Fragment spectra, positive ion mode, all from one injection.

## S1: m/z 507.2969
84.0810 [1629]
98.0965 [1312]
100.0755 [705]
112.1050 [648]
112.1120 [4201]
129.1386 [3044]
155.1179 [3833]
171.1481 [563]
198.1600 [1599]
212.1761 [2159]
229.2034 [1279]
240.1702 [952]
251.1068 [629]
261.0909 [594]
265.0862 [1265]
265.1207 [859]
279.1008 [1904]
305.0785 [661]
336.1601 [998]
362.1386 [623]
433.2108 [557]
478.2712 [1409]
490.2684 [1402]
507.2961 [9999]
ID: Tentative composition C29H39N4O4+. Estimated probability 0.56. Retention time: 171 s.
Assigned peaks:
  84.0810 C5H10N+
  98.0965 C6H12N+
  100.0755 C5H10NO+
  112.1120 C7H14N+
  129.1386 C7H17N2+
  155.1179 C8H15N2O+
  198.1600 C10H20N3O+
  212.1761 C11H22N3O+
  240.1702 C12H22N3O2+
  251.1068 C17H15O2+
  261.0909 C18H13O2+
  265.0862 C17H13O3+
  265.1207 C16H15N3O+•
  279.1008 C18H15O3+
  336.1601 C21H22NO3+
  362.1386 C22H20NO4+
  478.2712 C28H36N3O4+ loss of CH3N
  507.2961 precursor

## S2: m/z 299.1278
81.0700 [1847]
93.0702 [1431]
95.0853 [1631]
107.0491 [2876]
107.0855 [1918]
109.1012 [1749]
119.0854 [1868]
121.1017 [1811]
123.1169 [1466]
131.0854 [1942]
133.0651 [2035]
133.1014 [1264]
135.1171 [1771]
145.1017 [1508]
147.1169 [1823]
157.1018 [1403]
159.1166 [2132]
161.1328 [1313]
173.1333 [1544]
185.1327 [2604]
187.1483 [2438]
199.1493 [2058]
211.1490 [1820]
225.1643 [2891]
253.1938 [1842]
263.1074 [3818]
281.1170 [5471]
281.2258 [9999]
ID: Tentative composition C18H19O4+. Estimated probability 0.86. Retention time: 199 s.
Assigned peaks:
  81.0700 C6H9+
  93.0702 C7H9+
  95.0853 C7H11+
  107.0491 C7H7O+
  107.0855 C8H11+
  109.1012 C8H13+
  119.0854 C9H11+
  131.0854 C10H11+
  133.0651 C9H9O+
  133.1014 C10H13+
  135.1171 C10H15+
  145.1017 C11H13+
  147.1169 C11H15+
  157.1018 C12H13+
  159.1166 C12H15+
  185.1327 C14H17+
  211.1490 C16H19+ loss of C2O4
  263.1074 C18H15O2+ loss of 2 H2O
  281.1170 C18H17O3+ loss of H2O

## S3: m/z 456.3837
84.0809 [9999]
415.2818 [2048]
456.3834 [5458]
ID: By mass alone: 84.0809 C5H10N+. Ranked ion formulas (unconfirmed): C30H50NO2+, score 0.80. Top candidate: [M+H]+ of C30H49NO2. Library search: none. Retention time: 321 s.

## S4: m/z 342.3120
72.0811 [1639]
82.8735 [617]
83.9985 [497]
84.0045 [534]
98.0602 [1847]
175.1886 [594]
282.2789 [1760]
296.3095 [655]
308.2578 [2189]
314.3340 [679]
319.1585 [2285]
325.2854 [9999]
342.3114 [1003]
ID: Tentative composition C19H40N3O2+. Estimated probability 0.80. Retention time: 321 s.
Assigned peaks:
  72.0811 C4H10N+
  98.0602 C5H8NO+
  282.2789 C18H36NO+ loss of CH4N2O
  325.2854 C19H37N2O2+ loss of NH3
  342.3114 precursor

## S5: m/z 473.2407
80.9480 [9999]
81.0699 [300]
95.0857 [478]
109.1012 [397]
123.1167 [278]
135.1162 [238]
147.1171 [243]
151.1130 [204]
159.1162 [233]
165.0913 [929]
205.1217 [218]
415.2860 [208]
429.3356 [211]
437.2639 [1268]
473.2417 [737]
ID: Losses from the precursor: HCl to 437.2639. By mass alone: 165.0913 C10H13O2+. No formula scored well. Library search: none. Retention time: 348 s.

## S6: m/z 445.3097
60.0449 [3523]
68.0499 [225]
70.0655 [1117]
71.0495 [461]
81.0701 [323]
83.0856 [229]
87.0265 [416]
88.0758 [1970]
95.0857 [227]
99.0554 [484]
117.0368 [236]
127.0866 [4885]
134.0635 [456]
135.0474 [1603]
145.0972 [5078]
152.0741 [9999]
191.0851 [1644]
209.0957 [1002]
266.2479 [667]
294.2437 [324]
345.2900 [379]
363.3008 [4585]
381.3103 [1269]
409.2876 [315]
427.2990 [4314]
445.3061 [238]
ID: Tentative composition C23H45N2O4S+. Estimated probability 0.84. Retention time: 359 s.
Assigned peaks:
  60.0449 C2H6NO+
  70.0655 C4H8N+
  71.0495 C4H7O+
  87.0265 C4H7S+
  88.0758 C4H10NO+
  99.0554 C4H7N2O+
  127.0866 C6H11N2O+
  134.0635 C5H12NOS+
  135.0474 C5H11O2S+
  145.0972 C6H13N2O2+
  152.0741 C5H14NO2S+
  266.2479 C17H32NO+
  363.3008 C22H39N2O2+ loss of CH6O2S
  381.3103 C22H41N2O3+ loss of CH4OS
  427.2990 C23H43N2O3S+ loss of H2O
  445.3061 precursor

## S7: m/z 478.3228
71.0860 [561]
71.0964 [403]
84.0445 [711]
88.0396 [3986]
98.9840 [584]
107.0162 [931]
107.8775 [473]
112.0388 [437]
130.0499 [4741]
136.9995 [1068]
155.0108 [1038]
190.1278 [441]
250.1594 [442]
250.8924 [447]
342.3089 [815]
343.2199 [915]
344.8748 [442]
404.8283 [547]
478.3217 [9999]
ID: By mass alone: 130.0499 C5H8NO3+, 112.0388 C5H6NO2+, 88.0396 C3H6NO2+, 84.0445 C4H6NO+, 71.0860 C5H11+. No formula scored well. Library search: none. Retention time: 435 s.

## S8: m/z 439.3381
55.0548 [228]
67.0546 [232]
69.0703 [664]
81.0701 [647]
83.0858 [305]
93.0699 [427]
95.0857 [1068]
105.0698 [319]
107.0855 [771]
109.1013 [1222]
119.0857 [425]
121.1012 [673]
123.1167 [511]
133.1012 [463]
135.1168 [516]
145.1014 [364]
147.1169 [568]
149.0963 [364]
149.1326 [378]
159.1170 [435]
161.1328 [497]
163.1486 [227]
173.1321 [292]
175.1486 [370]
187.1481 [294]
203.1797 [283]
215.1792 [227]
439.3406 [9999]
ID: By mass alone: 173.1321 C13H17+, 163.1486 C12H19+, 161.1328 C12H17+, 159.1170 C12H15+, 149.1326 C11H17+, 149.0963 C10H13O+, 147.1169 C11H15+, 145.1014 C11H13+, 135.1168 C10H15+, 133.1012 C10H13+, 123.1167 C9H15+, 119.0857 C9H11+, 109.1013 C8H13+, 107.0855 C8H11+, 105.0698 C8H9+, 95.0857 C7H11+, 93.0699 C7H9+, 83.0858 C6H11+, 81.0701 C6H9+, 69.0703 C5H9+, 67.0546 C5H7+, 55.0548 C4H7+. Ranked ion formulas (unconfirmed): C21H47N2O7+, score 0.11. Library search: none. Retention time: 477 s.

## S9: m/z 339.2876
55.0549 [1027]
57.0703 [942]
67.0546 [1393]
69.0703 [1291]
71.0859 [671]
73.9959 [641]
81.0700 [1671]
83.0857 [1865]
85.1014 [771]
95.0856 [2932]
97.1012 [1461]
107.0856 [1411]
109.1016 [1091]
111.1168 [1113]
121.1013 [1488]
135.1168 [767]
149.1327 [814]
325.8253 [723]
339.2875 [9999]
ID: By mass alone: 135.1168 C10H15+, 111.1168 C8H15+, 109.1016 C8H13+, 107.0856 C8H11+, 97.1012 C7H13+, 95.0856 C7H11+, 85.1014 C6H13+, 83.0857 C6H11+, 81.0700 C6H9+, 71.0859 C5H11+, 69.0703 C5H9+, 67.0546 C5H7+, 57.0703 C4H9+. No formula scored well. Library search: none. Retention time: 496 s.

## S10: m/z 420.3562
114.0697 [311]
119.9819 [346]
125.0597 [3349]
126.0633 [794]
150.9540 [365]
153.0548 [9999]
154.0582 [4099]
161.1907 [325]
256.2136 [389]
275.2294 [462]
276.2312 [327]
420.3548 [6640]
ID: Tentative composition C27H47O3+. What was isolated is the M+1 isotope of that ion. Estimated probability 0.82. Retention time: 511 s.

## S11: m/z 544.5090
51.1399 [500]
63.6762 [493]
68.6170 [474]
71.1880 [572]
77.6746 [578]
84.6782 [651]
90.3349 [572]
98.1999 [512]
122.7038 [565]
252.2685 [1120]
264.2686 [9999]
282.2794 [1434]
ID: A weak lead: Cer 36:3;O2, C36H67NO3, [M+H-H2O]+. Estimated probability 0.66. Retention time: 610 s.
Assigned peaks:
  252.2685 C17H34N+
  264.2686 C18H34N+
  282.2794 C18H36NO+

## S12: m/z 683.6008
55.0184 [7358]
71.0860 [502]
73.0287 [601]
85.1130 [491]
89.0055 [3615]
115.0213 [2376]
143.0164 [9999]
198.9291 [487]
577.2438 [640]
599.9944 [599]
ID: By mass alone: 73.0287 C3H5O2+, 71.0860 C5H11+, 55.0184 C3H3O+. Ranked ion formulas (unconfirmed): C42H83O4S+, score 0.13. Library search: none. Retention time: 625 s.

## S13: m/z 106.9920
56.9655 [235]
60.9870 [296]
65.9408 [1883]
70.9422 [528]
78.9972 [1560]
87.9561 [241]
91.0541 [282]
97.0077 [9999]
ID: Reads as aluminium adduct ion (AlCH4O4+). Estimated probability 0.80. Retention time: 734 s.

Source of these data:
Source given for the study: environmental samples
Mass spectrometer: Q Exactive
Preparation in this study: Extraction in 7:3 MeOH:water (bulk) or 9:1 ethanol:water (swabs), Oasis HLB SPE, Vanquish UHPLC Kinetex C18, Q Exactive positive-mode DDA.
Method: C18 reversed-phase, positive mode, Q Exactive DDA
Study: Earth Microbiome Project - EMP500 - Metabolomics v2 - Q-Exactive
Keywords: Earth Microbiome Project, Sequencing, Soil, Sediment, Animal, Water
